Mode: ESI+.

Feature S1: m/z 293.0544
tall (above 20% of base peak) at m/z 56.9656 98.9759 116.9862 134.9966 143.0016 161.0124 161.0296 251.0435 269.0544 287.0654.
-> Likely calcium adduct ion: CaC9H17O8+. Collision energy 27.5.

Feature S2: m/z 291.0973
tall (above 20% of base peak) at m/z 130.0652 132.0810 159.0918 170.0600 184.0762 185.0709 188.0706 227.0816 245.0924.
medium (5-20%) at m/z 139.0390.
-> [M+H]+ of C14H14N2O5; best candidate, uncertain: Malonyltryptophan, O=C(O)CC(=O)NC(Cc1c[nH]c2ccccc12)C(=O)O. Class: Carboxylic acids and derivatives. Collision energy 27.5.
Peak formulas, by exact mass: 130.0652 C9H8N+; 132.0810 C9H10N+; 139.0390 C7H7O3+; 159.0918 C10H11N2+; 170.0600 C11H8NO+; 184.0762 C12H10NO+; 185.0709 C11H9N2O+; 188.0706 C11H10NO2+; 227.0816 C13H11N2O2+ (loss of CH2O2 + H2O); 245.0924 C13H13N2O3+ (loss of CH2O2)
Structure candidates for C14H14N2O5 [M+H]+, most likely first: Malonyltryptophan, O=C(O)CC(=O)NC(Cc1c[nH]c2ccccc12)C(=O)O, p=0.67; something else, p=0.33

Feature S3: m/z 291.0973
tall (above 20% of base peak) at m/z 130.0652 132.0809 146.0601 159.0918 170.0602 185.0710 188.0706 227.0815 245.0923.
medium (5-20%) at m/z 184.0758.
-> [M+H]+ of C14H14N2O5; best candidate, uncertain: Malonyltryptophan, O=C(O)CC(=O)NC(Cc1c[nH]c2ccccc12)C(=O)O. Class: Carboxylic acids and derivatives. Collision energy 27.5.
Peak formulas, by exact mass: 130.0652 C9H8N+; 132.0809 C9H10N+; 146.0601 C9H8NO+; 159.0918 C10H11N2+; 170.0602 C11H8NO+; 184.0758 C12H10NO+; 185.0710 C11H9N2O+; 188.0706 C11H10NO2+; 227.0815 C13H11N2O2+ (loss of CH2O2 + H2O); 245.0923 C13H13N2O3+ (loss of CH2O2)
Structure candidates for C14H14N2O5 [M+H]+, most likely first: Malonyltryptophan, O=C(O)CC(=O)NC(Cc1c[nH]c2ccccc12)C(=O)O, p=0.68; something else, p=0.32

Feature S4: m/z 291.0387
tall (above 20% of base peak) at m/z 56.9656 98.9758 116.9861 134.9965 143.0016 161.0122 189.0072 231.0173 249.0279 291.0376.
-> Likely calcium adduct ion: CaC9H15O8+. Collision energy 27.5.

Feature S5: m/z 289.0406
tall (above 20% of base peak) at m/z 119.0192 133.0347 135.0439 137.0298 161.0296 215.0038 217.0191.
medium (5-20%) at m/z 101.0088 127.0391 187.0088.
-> No confident formula. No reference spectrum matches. Collision energy 27.5.

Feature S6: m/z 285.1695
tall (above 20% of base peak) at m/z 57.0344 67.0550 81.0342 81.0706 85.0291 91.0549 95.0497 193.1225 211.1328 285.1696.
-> Likely formula C15H24O5 ([M+H]+, ion C15H25O5+). Class: Fatty Acyls. Collision energy 27.5.
Peak formulas, by exact mass: 57.0344 C3H5O+; 67.0550 C5H7+; 81.0342 C5H5O+; 81.0706 C6H9+; 85.0291 C4H5O2+; 91.0549 C7H7+; 95.0497 C6H7O+; 193.1225 C12H17O2+ (loss of C3H8O3); 211.1328 C12H19O3+ (loss of C3H6O2); 285.1696 C15H25O5+ (precursor)
Structure candidates for C15H24O5 [M+H]+, most likely first: O=C(CCCCCCCc1ccco1)OCC(O)CO (in silico), p=0.11; CCC=CCC1C(=O)CCC1CC(=O)OCC(O)CO, p=0.10; something else, p=0.79

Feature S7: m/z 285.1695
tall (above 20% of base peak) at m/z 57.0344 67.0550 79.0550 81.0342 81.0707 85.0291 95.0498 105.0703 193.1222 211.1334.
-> Likely formula C15H24O5 ([M+H]+, ion C15H25O5+). Class: Fatty Acyls. Collision energy 27.5.
Peak formulas, by exact mass: 57.0344 C3H5O+; 67.0550 C5H7+; 79.0550 C6H7+; 81.0342 C5H5O+; 81.0707 C6H9+; 85.0291 C4H5O2+; 95.0498 C6H7O+; 105.0703 C8H9+; 193.1222 C12H17O2+ (loss of C3H8O3); 211.1334 C12H19O3+ (loss of C3H6O2)
Structure candidates for C15H24O5 [M+H]+, most likely first: O=C(CCCCCCCc1ccco1)OCC(O)CO (in silico), p=0.11; CCC=CCC1C(=O)CCC1CC(=O)OCC(O)CO, p=0.10; something else, p=0.79

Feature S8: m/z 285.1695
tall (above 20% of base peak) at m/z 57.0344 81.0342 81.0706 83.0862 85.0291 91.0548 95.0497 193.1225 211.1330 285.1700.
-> Likely formula C15H24O5 ([M+H]+, ion C15H25O5+). Class: Fatty Acyls. Collision energy 27.5.
Peak formulas, by exact mass: 57.0344 C3H5O+; 81.0342 C5H5O+; 81.0706 C6H9+; 83.0862 C6H11+; 85.0291 C4H5O2+; 91.0548 C7H7+; 95.0497 C6H7O+; 193.1225 C12H17O2+ (loss of C3H8O3); 211.1330 C12H19O3+ (loss of C3H6O2); 285.1700 C15H25O5+ (precursor)
Structure candidates for C15H24O5 [M+H]+, most likely first: O=C(CCCCCCCc1ccco1)OCC(O)CO (in silico), p=0.11; CCC=CCC1C(=O)CCC1CC(=O)OCC(O)CO, p=0.10; something else, p=0.79

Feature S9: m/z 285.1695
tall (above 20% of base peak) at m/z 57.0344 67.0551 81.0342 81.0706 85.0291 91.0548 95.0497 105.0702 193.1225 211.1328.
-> Likely formula C15H24O5 ([M+H]+, ion C15H25O5+). Class: Fatty Acyls. Collision energy 27.5.
Peak formulas, by exact mass: 57.0344 C3H5O+; 67.0551 C5H7+; 81.0342 C5H5O+; 81.0706 C6H9+; 85.0291 C4H5O2+; 91.0548 C7H7+; 95.0497 C6H7O+; 105.0702 C8H9+; 193.1225 C12H17O2+ (loss of C3H8O3); 211.1328 C12H19O3+ (loss of C3H6O2)
Structure candidates for C15H24O5 [M+H]+, most likely first: O=C(CCCCCCCc1ccco1)OCC(O)CO (in silico), p=0.11; CCC=CCC1C(=O)CCC1CC(=O)OCC(O)CO, p=0.10; something else, p=0.79

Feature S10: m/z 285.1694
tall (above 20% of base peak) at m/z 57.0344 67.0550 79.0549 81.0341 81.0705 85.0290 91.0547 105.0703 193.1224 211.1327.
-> Likely formula C15H24O5 ([M+H]+, ion C15H25O5+). Class: Fatty Acyls. Collision energy 27.5.
Peak formulas, by exact mass: 57.0344 C3H5O+; 67.0550 C5H7+; 79.0549 C6H7+; 81.0341 C5H5O+; 81.0705 C6H9+; 85.0290 C4H5O2+; 91.0547 C7H7+; 105.0703 C8H9+; 193.1224 C12H17O2+ (loss of C3H8O3); 211.1327 C12H19O3+ (loss of C3H6O2)
Structure candidates for C15H24O5 [M+H]+, most likely first: O=C(CCCCCCCc1ccco1)OCC(O)CO (in silico), p=0.11; CCC=CCC1C(=O)CCC1CC(=O)OCC(O)CO, p=0.10; something else, p=0.79

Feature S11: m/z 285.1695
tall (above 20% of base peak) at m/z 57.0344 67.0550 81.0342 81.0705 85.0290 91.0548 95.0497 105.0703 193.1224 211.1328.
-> Likely formula C15H24O5 ([M+H]+, ion C15H25O5+). Class: Fatty Acyls. Collision energy 27.5.
Peak formulas, by exact mass: 57.0344 C3H5O+; 67.0550 C5H7+; 81.0342 C5H5O+; 81.0705 C6H9+; 85.0290 C4H5O2+; 91.0548 C7H7+; 95.0497 C6H7O+; 105.0703 C8H9+; 193.1224 C12H17O2+ (loss of C3H8O3); 211.1328 C12H19O3+ (loss of C3H6O2)
Structure candidates for C15H24O5 [M+H]+, most likely first: O=C(CCCCCCCc1ccco1)OCC(O)CO (in silico), p=0.11; CCC=CCC1C(=O)CCC1CC(=O)OCC(O)CO, p=0.10; something else, p=0.79

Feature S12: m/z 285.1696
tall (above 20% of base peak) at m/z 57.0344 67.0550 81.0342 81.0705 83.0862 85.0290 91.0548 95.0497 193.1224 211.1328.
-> Likely formula C15H24O5 ([M+H]+, ion C15H25O5+). Class: Fatty Acyls. Collision energy 27.5.
Peak formulas, by exact mass: 57.0344 C3H5O+; 67.0550 C5H7+; 81.0342 C5H5O+; 81.0705 C6H9+; 83.0862 C6H11+; 85.0290 C4H5O2+; 91.0548 C7H7+; 95.0497 C6H7O+; 193.1224 C12H17O2+ (loss of C3H8O3); 211.1328 C12H19O3+ (loss of C3H6O2)
Structure candidates for C15H24O5 [M+H]+, most likely first: O=C(CCCCCCCc1ccco1)OCC(O)CO (in silico), p=0.11; CCC=CCC1C(=O)CCC1CC(=O)OCC(O)CO, p=0.10; something else, p=0.79

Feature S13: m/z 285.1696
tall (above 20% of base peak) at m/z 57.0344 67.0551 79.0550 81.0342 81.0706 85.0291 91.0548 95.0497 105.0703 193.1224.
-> Likely formula C15H24O5 ([M+H]+, ion C15H25O5+). Class: Fatty Acyls. Collision energy 27.5.
Peak formulas, by exact mass: 57.0344 C3H5O+; 67.0551 C5H7+; 79.0550 C6H7+; 81.0342 C5H5O+; 81.0706 C6H9+; 85.0291 C4H5O2+; 91.0548 C7H7+; 95.0497 C6H7O+; 105.0703 C8H9+; 193.1224 C12H17O2+ (loss of C3H8O3)
Structure candidates for C15H24O5 [M+H]+, most likely first: O=C(CCCCCCCc1ccco1)OCC(O)CO (in silico), p=0.11; CCC=CCC1C(=O)CCC1CC(=O)OCC(O)CO, p=0.10; something else, p=0.79

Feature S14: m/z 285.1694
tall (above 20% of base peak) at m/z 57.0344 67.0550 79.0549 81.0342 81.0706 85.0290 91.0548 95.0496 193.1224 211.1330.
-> Likely formula C15H24O5 ([M+H]+, ion C15H25O5+). Class: Fatty Acyls. Collision energy 27.5.
Peak formulas, by exact mass: 57.0344 C3H5O+; 67.0550 C5H7+; 79.0549 C6H7+; 81.0342 C5H5O+; 81.0706 C6H9+; 85.0290 C4H5O2+; 91.0548 C7H7+; 95.0496 C6H7O+; 193.1224 C12H17O2+ (loss of C3H8O3); 211.1330 C12H19O3+ (loss of C3H6O2)
Structure candidates for C15H24O5 [M+H]+, most likely first: O=C(CCCCCCCc1ccco1)OCC(O)CO (in silico), p=0.11; CCC=CCC1C(=O)CCC1CC(=O)OCC(O)CO, p=0.10; something else, p=0.79

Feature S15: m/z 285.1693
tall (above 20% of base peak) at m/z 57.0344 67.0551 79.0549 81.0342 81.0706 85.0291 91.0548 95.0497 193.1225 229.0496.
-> Likely formula C15H24O5 ([M+H]+, ion C15H25O5+). Collision energy 27.5.
Peak formulas, by exact mass: 57.0344 C3H5O+; 67.0551 C5H7+; 79.0549 C6H7+; 81.0342 C5H5O+; 81.0706 C6H9+; 85.0291 C4H5O2+; 91.0548 C7H7+; 95.0497 C6H7O+; 193.1225 C12H17O2+ (loss of C3H8O3)
Structure candidates for C15H24O5 [M+H]+, most likely first: O=C(CCCCCCCc1ccco1)OCC(O)CO (in silico), p=0.11; CCC=CCC1C(=O)CCC1CC(=O)OCC(O)CO, p=0.10; something else, p=0.79

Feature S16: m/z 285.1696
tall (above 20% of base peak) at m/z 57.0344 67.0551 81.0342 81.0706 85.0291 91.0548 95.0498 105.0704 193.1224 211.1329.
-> Likely formula C15H24O5 ([M+H]+, ion C15H25O5+). Class: Fatty Acyls. Collision energy 27.5.
Peak formulas, by exact mass: 57.0344 C3H5O+; 67.0551 C5H7+; 81.0342 C5H5O+; 81.0706 C6H9+; 85.0291 C4H5O2+; 91.0548 C7H7+; 95.0498 C6H7O+; 105.0704 C8H9+; 193.1224 C12H17O2+ (loss of C3H8O3); 211.1329 C12H19O3+ (loss of C3H6O2)
Structure candidates for C15H24O5 [M+H]+, most likely first: O=C(CCCCCCCc1ccco1)OCC(O)CO (in silico), p=0.11; CCC=CCC1C(=O)CCC1CC(=O)OCC(O)CO, p=0.10; something else, p=0.79

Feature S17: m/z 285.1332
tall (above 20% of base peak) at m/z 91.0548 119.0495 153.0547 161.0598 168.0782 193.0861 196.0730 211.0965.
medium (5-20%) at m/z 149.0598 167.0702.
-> Likely formula C14H20O6 ([M+H]+, ion C14H21O6+). Collision energy 27.5.
Peak formulas, by exact mass: 91.0548 C7H7+; 119.0495 C8H7O+; 149.0598 C9H9O2+; 153.0547 C8H9O3+; 167.0702 C9H11O3+; 168.0782 C9H12O3+•; 193.0861 C11H13O3+ (loss of C3H8O3); 196.0730 C10H12O4+•; 211.0965 C11H15O4+ (loss of C3H6O2)

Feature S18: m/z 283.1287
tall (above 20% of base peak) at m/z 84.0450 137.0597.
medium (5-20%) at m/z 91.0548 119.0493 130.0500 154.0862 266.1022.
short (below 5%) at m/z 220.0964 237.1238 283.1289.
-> [M+H]+ of C13H18N2O5; best candidate, uncertain: NC(CCC(=O)NCCc1ccc(O)c(O)c1)C(=O)O. Collision energy 27.5.
Peak formulas, by exact mass: 84.0450 C4H6NO+; 91.0548 C7H7+; 119.0493 C8H7O+; 130.0500 C5H8NO3+; 137.0597 C8H9O2+; 154.0862 C8H12NO2+; 266.1022 C13H16NO5+ (loss of NH3); 283.1289 C13H19N2O5+ (precursor)
Structure candidates for C13H18N2O5 [M+H]+, most likely first: NC(CCC(=O)NCCc1ccc(O)c(O)c1)C(=O)O, p=0.57; NC(=O)CCC(NCCc1ccc(O)c(O)c1)C(=O)O, p=0.03; something else, p=0.40

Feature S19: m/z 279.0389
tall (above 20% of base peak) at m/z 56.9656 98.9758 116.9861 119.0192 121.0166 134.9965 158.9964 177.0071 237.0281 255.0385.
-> Likely calcium adduct ion: CaC8H15O8+. Collision energy 27.5.

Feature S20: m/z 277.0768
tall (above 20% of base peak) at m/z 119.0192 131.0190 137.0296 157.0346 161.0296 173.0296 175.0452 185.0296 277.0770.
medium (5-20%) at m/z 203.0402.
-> Mass differences fit C6H10O4 to 131.0190. No confident formula. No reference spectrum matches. Collision energy 27.5.

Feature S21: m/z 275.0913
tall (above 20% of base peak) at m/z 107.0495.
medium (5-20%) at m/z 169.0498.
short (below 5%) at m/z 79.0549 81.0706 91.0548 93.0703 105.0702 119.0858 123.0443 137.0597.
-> [M+H]+ of C15H14O5, probably phloretin, O=C(CCc1ccc(O)cc1)c1c(O)cc(O)cc1O. Class: Linear 1,3-diarylpropanoids. Collision energy 27.5.
Peak formulas, by exact mass: 91.0548 C7H7+ benzyl/tropylium; 107.0495 C7H7O+ hydroxybenzyl; 123.0443 C7H7O2+; 169.0498 C8H9O4+
Structure candidates for C15H14O5 [M+H]+, most likely first: phloretin, O=C(CCc1ccc(O)cc1)c1c(O)cc(O)cc1O, p=0.90; something else, p=0.10

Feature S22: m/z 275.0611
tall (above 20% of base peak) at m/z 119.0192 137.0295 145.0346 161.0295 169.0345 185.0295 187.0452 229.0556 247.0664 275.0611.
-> Mass differences fit CO to 247.0664, CH2O2 to 229.0556. No confident formula. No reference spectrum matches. Collision energy 27.5.

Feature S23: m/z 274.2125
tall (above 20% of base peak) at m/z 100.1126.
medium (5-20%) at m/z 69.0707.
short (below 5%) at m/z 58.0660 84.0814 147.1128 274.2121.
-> Likely formula C13H27N3O3 ([M+H]+, ion C13H28N3O3+). Class: Carboxylic acids and derivatives. Collision energy 27.5.
Peak formulas, by exact mass: 69.0707 C5H9+; 100.1126 C6H14N+; 274.2121 C13H28N3O3+ (precursor)
Structure candidates for C13H27N3O3 [M+H]+, most likely first: CCC(C)C(NC)C(=O)NC(CCCCN)C(=O)O (in silico), p=0.11; something else, p=0.89

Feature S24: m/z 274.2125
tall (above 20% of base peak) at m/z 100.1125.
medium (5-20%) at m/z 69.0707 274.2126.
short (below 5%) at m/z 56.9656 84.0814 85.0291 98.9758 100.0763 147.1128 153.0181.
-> Likely formula C13H27N3O3 ([M+H]+, ion C13H28N3O3+). Class: Carboxylic acids and derivatives. Collision energy 27.5.
Peak formulas, by exact mass: 69.0707 C5H9+; 100.1125 C6H14N+; 147.1128 C6H15N2O2+; 274.2126 C13H28N3O3+ (precursor)
Structure candidates for C13H27N3O3 [M+H]+, most likely first: CCC(C)C(NC)C(=O)NC(CCCCN)C(=O)O (in silico), p=0.11; something else, p=0.89

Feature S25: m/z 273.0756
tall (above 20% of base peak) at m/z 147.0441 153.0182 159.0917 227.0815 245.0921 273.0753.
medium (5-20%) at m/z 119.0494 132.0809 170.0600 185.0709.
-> [M+H]+ of C15H12O5; probably naringenin, O=C1CC(c2ccc(O)cc2)Oc2cc(O)cc(O)c21 or a near isomer. Collision energy 27.5.
Peak formulas, by exact mass: 119.0494 C8H7O+; 147.0441 C9H7O2+; 153.0182 C7H5O4+; 273.0753 C15H13O5+ (precursor)
Structure candidates for C15H12O5 [M+H]+, most likely first: naringenin, O=C1CC(c2ccc(O)cc2)Oc2cc(O)cc(O)c21, p=0.35; Naringenin chalcone, O=C(C=Cc1ccc(O)cc1)c1c(O)cc(O)cc1O, p=0.16; something else, p=0.49

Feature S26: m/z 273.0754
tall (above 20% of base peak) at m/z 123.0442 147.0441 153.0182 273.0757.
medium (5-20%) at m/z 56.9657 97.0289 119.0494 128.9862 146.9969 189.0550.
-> [M+H]+ of C15H12O5; probably Naringenin chalcone, O=C(C=Cc1ccc(O)cc1)c1c(O)cc(O)cc1O or a near isomer. Collision energy 27.5.
Peak formulas, by exact mass: 97.0289 C5H5O2+; 119.0494 C8H7O+; 123.0442 C7H7O2+; 147.0441 C9H7O2+; 153.0182 C7H5O4+; 189.0550 C11H9O3+ (loss of C4H4O2); 273.0757 C15H13O5+ (precursor)
Structure candidates for C15H12O5 [M+H]+, most likely first: naringenin, O=C1CC(c2ccc(O)cc2)Oc2cc(O)cc(O)c21, p=0.30; Naringenin chalcone, O=C(C=Cc1ccc(O)cc1)c1c(O)cc(O)cc1O, p=0.19; something else, p=0.51

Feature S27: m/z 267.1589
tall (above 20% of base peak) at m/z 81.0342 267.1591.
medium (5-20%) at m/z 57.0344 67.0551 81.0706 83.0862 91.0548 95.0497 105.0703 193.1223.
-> Likely formula C15H22O4 ([M+H]+, ion C15H23O4+). Collision energy 27.5.
Peak formulas, by exact mass: 57.0344 C3H5O+; 67.0551 C5H7+; 81.0342 C5H5O+; 81.0706 C6H9+; 83.0862 C6H11+; 91.0548 C7H7+; 95.0497 C6H7O+; 105.0703 C8H9+; 193.1223 C12H17O2+ (loss of C3H6O2); 267.1591 C15H23O4+ (precursor)
Structure candidates for C15H22O4 [M+H]+, most likely first: O=C(CCCCCCCc1ccco1)OCC1CO1 (in silico), p=0.14; something else, p=0.86

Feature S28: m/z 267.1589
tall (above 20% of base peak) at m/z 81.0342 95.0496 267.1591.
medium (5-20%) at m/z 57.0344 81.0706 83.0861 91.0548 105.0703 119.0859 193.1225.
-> Likely formula C15H22O4 ([M+H]+, ion C15H23O4+). Collision energy 27.5.
Peak formulas, by exact mass: 57.0344 C3H5O+; 81.0342 C5H5O+; 81.0706 C6H9+; 83.0861 C6H11+; 91.0548 C7H7+; 95.0496 C6H7O+; 105.0703 C8H9+; 119.0859 C9H11+; 193.1225 C12H17O2+ (loss of C3H6O2); 267.1591 C15H23O4+ (precursor)
Structure candidates for C15H22O4 [M+H]+, most likely first: O=C(CCCCCCCc1ccco1)OCC1CO1 (in silico), p=0.14; something else, p=0.86

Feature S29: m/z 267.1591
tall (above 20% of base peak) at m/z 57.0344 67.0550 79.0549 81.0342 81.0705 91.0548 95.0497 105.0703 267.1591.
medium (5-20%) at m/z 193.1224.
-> Likely formula C15H22O4 ([M+H]+, ion C15H23O4+). Collision energy 27.5.
Peak formulas, by exact mass: 57.0344 C3H5O+; 67.0550 C5H7+; 79.0549 C6H7+; 81.0342 C5H5O+; 81.0705 C6H9+; 91.0548 C7H7+; 95.0497 C6H7O+; 105.0703 C8H9+; 193.1224 C12H17O2+ (loss of C3H6O2); 267.1591 C15H23O4+ (precursor)
Structure candidates for C15H22O4 [M+H]+, most likely first: O=C(CCCCCCCc1ccco1)OCC1CO1 (in silico), p=0.14; something else, p=0.86

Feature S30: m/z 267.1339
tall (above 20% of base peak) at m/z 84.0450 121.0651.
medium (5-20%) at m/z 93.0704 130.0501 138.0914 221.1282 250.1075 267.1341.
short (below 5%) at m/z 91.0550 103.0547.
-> [M+H]+ of C13H18N2O4, probably gamma-glutamyltyramine, NC(CCC(=O)NCCc1ccc(O)cc1)C(=O)O. Class: Carboxylic acids and derivatives. Collision energy 27.5.
Peak formulas, by exact mass: 84.0450 C4H6NO+; 93.0704 C7H9+; 121.0651 C8H9O+; 130.0501 C5H8NO3+; 138.0914 C8H12NO+; 221.1282 C12H17N2O2+ (loss of CH2O2); 250.1075 C13H16NO4+ (loss of NH3); 267.1341 C13H19N2O4+ (precursor)
Structure candidates for C13H18N2O4 [M+H]+, most likely first: gamma-glutamyltyramine, NC(CCC(=O)NCCc1ccc(O)cc1)C(=O)O, p=0.72; NC(=O)CCC(NCCc1ccc(O)cc1)C(=O)O, p=0.03; something else, p=0.25

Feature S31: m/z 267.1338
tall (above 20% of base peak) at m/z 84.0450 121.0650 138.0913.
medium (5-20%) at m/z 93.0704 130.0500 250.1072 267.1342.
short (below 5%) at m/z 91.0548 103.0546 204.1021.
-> [M+H]+ of C13H18N2O4, probably gamma-glutamyltyramine, NC(CCC(=O)NCCc1ccc(O)cc1)C(=O)O. Class: Carboxylic acids and derivatives. Collision energy 27.5.
Peak formulas, by exact mass: 84.0450 C4H6NO+; 93.0704 C7H9+; 103.0546 C8H7+; 121.0650 C8H9O+; 130.0500 C5H8NO3+; 138.0913 C8H12NO+; 250.1072 C13H16NO4+ (loss of NH3); 267.1342 C13H19N2O4+ (precursor)
Structure candidates for C13H18N2O4 [M+H]+, most likely first: gamma-glutamyltyramine, NC(CCC(=O)NCCc1ccc(O)cc1)C(=O)O, p=0.71; NC(=O)CCC(NCCc1ccc(O)cc1)C(=O)O, p=0.03; something else, p=0.26

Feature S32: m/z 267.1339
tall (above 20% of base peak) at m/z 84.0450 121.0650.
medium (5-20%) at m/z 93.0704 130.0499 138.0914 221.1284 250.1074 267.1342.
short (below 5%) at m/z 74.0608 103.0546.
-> [M+H]+ of C13H18N2O4, probably gamma-glutamyltyramine, NC(CCC(=O)NCCc1ccc(O)cc1)C(=O)O. Class: Carboxylic acids and derivatives. Collision energy 27.5.
Peak formulas, by exact mass: 84.0450 C4H6NO+; 93.0704 C7H9+; 121.0650 C8H9O+; 130.0499 C5H8NO3+; 138.0914 C8H12NO+; 221.1284 C12H17N2O2+ (loss of CH2O2); 250.1074 C13H16NO4+ (loss of NH3); 267.1342 C13H19N2O4+ (precursor)
Structure candidates for C13H18N2O4 [M+H]+, most likely first: gamma-glutamyltyramine, NC(CCC(=O)NCCc1ccc(O)cc1)C(=O)O, p=0.71; NC(=O)CCC(NCCc1ccc(O)cc1)C(=O)O, p=0.03; something else, p=0.26

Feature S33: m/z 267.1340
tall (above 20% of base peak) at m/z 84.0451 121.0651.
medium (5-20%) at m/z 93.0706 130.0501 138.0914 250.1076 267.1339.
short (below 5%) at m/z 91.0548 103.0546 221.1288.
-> [M+H]+ of C13H18N2O4, probably gamma-glutamyltyramine, NC(CCC(=O)NCCc1ccc(O)cc1)C(=O)O. Class: Carboxylic acids and derivatives. Collision energy 27.5.
Peak formulas, by exact mass: 84.0451 C4H6NO+; 93.0706 C7H9+; 121.0651 C8H9O+; 130.0501 C5H8NO3+; 138.0914 C8H12NO+; 221.1288 C12H17N2O2+ (loss of CH2O2); 250.1076 C13H16NO4+ (loss of NH3); 267.1339 C13H19N2O4+ (precursor)
Structure candidates for C13H18N2O4 [M+H]+, most likely first: gamma-glutamyltyramine, NC(CCC(=O)NCCc1ccc(O)cc1)C(=O)O, p=0.72; NC(=O)CCC(NCCc1ccc(O)cc1)C(=O)O, p=0.03; something else, p=0.25

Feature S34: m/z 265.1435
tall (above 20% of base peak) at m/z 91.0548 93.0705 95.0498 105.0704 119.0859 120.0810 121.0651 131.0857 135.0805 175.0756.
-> Mass differences fit C6H10O4 to 119.0859. By mass alone: 135.0805 C9H11O+, 131.0857 C10H11+, 121.0651 C8H9O+, 120.0810 C8H10N+, 119.0859 C9H11+, 105.0704 C8H9+. No confident formula. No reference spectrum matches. Collision energy 27.5.

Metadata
Organism listed for the study: Indigofera bungeana
Mass spectrometer: Q Exactive
Data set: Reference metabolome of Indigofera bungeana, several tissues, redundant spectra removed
